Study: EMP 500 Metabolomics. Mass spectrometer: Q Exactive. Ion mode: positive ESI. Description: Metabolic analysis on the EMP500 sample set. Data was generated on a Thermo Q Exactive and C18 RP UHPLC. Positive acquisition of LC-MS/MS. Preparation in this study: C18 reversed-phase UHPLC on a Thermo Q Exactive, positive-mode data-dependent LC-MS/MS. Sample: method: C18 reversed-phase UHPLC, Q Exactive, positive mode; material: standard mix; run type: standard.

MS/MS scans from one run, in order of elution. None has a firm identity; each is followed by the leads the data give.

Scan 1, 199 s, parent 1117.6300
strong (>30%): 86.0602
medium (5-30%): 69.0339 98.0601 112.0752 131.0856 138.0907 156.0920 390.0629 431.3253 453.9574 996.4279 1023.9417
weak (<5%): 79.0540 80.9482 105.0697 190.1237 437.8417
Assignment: By mass alone: 131.0856 C10H11+, 86.0602 C4H8NO+, 69.0339 C4H5O+. No formula scored well. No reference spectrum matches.

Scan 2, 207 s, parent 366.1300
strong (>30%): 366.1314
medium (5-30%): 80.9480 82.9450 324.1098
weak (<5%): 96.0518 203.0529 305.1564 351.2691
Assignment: The ion is C19H21NNaO5+. Another ion of the same compound would help confirm this.

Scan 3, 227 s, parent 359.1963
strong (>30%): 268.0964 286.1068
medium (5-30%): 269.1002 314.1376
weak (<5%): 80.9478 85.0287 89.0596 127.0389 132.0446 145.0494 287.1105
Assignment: Tentative composition C20H27N2O4+. Much of the strong signal is not assigned to this ion.

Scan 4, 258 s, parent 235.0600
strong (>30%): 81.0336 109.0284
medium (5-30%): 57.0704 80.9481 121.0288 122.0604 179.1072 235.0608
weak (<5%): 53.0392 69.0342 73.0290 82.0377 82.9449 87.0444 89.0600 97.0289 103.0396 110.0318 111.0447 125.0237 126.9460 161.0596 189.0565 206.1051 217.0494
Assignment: Tentatively Cirsiumaldehyde, O=Cc1ccc(COCc2ccc(C=O)o2)o1 or a related isomer (C12H10O5, [M+H]+). Estimated probability 0.58.
Peak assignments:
- m/z 81.0336 C5H5O+ (C7H6O4 lost)
- m/z 109.0284 C6H5O2+ (C6H6O3 lost)
- m/z 121.0288 C7H5O2+ (C5H6O3 lost)
- m/z 235.0608 precursor
Possible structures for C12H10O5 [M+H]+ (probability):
- Cirsiumaldehyde, O=Cc1ccc(COCc2ccc(C=O)o2)o1 28%
- something else 72%

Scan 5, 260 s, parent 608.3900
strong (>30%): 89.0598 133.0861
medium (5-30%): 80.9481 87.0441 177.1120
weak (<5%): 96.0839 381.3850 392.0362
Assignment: By mass alone: 89.0598 C4H9O2+, 87.0441 C4H7O2+. Often a marker: 89.0598 (polyethylene glycol unit); isomers are possible. Tentative formulas, best first: C32H54N3O8+ 0.09. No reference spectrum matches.

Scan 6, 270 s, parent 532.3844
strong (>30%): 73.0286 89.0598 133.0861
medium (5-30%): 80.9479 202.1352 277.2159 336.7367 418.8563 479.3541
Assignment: Tentatively CC(C)(C)CC(C)(C)c1ccc(OCCOCCOCCOCCOCCOCCOCCO)cc1 (C28H50O8, [M+NH4]+). Class: Benzene and substituted derivatives. Estimated probability 0.53.
Peak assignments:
- m/z 73.0286 C3H5O2+
- m/z 277.2159 C18H29O2+
Possible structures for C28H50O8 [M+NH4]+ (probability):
- CC(C)(C)CC(C)(C)c1ccc(OCCOCCOCCOCCOCCOCCOCCO)cc1 53%
- CCCCCCCCc1ccc(OCCOCCOCCOCCOCCOCCOCCO)cc1 3%
- something else 44%

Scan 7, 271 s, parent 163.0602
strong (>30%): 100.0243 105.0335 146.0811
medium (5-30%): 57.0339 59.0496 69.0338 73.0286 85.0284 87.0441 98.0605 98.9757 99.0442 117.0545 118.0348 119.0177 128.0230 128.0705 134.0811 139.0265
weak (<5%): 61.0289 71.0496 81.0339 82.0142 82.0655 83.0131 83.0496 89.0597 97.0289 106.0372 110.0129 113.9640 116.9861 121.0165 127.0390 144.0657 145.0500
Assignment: Tentative composition C6H11O5+. Much of the strong signal is not assigned to this ion.

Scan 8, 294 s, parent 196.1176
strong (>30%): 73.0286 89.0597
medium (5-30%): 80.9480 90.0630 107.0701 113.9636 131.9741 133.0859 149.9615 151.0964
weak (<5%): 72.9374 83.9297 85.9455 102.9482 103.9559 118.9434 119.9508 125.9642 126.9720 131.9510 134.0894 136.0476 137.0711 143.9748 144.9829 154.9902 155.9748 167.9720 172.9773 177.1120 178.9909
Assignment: Tentatively 2-[2-(2-hydroxyethoxy)ethoxy]ethyl formate, O=COCCOCCOCCO or a related isomer (C7H14O5, [M+NH4]+). Class: Carboxylic acids and derivatives. Estimated probability 0.51.
Peak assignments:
- m/z 73.0286 C3H5O2+ (C4H13NO3 lost)
- m/z 89.0597 C4H9O2+ (C3H9NO3 lost)
- m/z 107.0701 C4H11O3+ (C3H7NO2 lost)
- m/z 151.0964 C6H15O4+ (CH3NO lost)
Possible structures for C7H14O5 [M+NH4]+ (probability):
- 2-[2-(2-hydroxyethoxy)ethoxy]ethyl formate, O=COCCOCCOCCO 25%
- something else 75%

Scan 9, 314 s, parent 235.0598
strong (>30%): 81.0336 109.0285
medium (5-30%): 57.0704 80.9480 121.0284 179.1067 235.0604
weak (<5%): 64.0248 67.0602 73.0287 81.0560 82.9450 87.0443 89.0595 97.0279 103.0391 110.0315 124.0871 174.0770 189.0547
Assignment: Tentatively Cirsiumaldehyde, O=Cc1ccc(COCc2ccc(C=O)o2)o1 or a related isomer (C12H10O5, [M+H]+). Estimated probability 0.58.
Peak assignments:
- m/z 81.0336 C5H5O+ (C7H6O4 lost)
- m/z 109.0285 C6H5O2+ (C6H6O3 lost)
- m/z 121.0284 C7H5O2+ (C5H6O3 lost)
- m/z 235.0604 precursor
Possible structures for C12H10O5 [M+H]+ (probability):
- Cirsiumaldehyde, O=Cc1ccc(COCc2ccc(C=O)o2)o1 28%
- something else 72%

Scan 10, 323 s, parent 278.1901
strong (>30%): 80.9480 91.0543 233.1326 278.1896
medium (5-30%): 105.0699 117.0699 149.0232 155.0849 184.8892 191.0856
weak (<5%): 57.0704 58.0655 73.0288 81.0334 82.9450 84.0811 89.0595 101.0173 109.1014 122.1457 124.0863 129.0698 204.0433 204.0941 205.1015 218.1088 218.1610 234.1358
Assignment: The ion is C20H24N+. Class: Dibenzocycloheptenes. Estimated probability 1.00.
Peak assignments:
- m/z 57.0704 C4H9+
- m/z 58.0655 C3H8N+
- m/z 84.0811 C5H10N+ (C15H14 lost)
- m/z 91.0543 C7H7+ (C13H17N lost)
- m/z 105.0699 C8H9+ (C12H15N lost)
- m/z 109.1014 C8H13+ (C12H11N lost)
- m/z 117.0699 C9H9+ (C11H15N lost)
- m/z 129.0698 C10H9+ (C10H15N lost)
- m/z 155.0849 C12H11+ (C8H13N lost)
- m/z 191.0856 C15H11+ (C5H13N lost)
- m/z 205.1015 C16H13+ (C4H11N lost)
- m/z 233.1326 C18H17+ (C2H7N lost)
- m/z 278.1896 precursor

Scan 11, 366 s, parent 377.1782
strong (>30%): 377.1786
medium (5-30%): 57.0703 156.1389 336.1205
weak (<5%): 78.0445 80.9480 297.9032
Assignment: The ion is C15H30NaO9+. Another ion of the same compound would help confirm this.

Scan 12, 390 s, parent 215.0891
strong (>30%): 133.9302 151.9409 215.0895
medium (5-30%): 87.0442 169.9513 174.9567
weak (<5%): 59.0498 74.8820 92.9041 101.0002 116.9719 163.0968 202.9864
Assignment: Likely inorganic or metal-containing ion. Estimated probability 0.80.

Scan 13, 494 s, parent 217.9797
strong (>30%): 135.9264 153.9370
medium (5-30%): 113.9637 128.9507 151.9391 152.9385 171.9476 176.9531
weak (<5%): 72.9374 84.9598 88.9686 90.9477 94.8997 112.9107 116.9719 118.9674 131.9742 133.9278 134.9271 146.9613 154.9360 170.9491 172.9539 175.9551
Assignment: Likely inorganic or metal-containing ion. Estimated probability 0.80.

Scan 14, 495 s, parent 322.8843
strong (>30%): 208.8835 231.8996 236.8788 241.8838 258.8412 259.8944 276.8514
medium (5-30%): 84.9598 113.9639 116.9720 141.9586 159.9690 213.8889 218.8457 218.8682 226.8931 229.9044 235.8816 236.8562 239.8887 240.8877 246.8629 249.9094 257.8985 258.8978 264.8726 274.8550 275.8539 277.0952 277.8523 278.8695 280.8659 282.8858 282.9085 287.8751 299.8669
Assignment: Likely inorganic or metal-containing ion. Estimated probability 0.80.

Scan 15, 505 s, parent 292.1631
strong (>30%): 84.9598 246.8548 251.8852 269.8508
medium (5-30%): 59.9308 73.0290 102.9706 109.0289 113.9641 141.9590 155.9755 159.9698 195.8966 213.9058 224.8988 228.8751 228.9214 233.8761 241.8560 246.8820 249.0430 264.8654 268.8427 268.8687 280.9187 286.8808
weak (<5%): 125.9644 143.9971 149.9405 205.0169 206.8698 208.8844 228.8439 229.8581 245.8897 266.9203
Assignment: By mass alone: 109.0289 C6H5O2+, 73.0290 C3H5O2+. No formula scored well. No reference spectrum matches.

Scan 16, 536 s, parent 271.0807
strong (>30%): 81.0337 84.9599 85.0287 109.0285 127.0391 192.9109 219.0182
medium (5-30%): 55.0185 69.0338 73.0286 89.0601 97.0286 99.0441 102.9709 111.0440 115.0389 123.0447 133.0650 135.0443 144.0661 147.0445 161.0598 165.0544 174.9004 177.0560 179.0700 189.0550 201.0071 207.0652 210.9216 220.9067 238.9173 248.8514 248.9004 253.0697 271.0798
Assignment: Tentative composition C12H15O7+. Another ion of the same compound would help confirm this. Estimated probability 0.75.
Peak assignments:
- m/z 55.0185 C3H3O+
- m/z 69.0338 C4H5O+
- m/z 73.0286 C3H5O2+ (C9H10O5 lost)
- m/z 81.0337 C5H5O+ (C7H10O6 lost)
- m/z 85.0287 C4H5O2+ (C8H10O5 lost)
- m/z 89.0601 C4H9O2+ (C8H6O5 lost)
- m/z 97.0286 C5H5O2+ (C7H10O5 lost)
- m/z 99.0441 C5H7O2+ (C7H8O5 lost)
- m/z 109.0285 C6H5O2+ (C6H10O5 lost)
- m/z 111.0440 C6H7O2+ (C6H8O5 lost)
- m/z 115.0389 C5H7O3+ (C7H8O4 lost)
- m/z 123.0447 C7H7O2+ (C5H8O5 lost)
- m/z 127.0391 C6H7O3+ (C6H8O4 lost)
- m/z 133.0650 C9H9O+ (C3H6O6 lost)
- m/z 135.0443 C8H7O2+ (C4H8O5 lost)
- m/z 147.0445 C9H7O2+ (C3H8O5 lost)
- m/z 161.0598 C10H9O2+ (C2H6O5 lost)
- m/z 165.0544 C9H9O3+ (C3H6O4 lost)
- m/z 179.0700 C10H11O3+ (C2H4O4 lost)
- m/z 189.0550 C11H9O3+ (CH6O4 lost)
- m/z 207.0652 C11H11O4+ (CH2O2 + H2O lost)
- m/z 253.0697 C12H13O6+ (H2O lost)
- m/z 271.0798 precursor
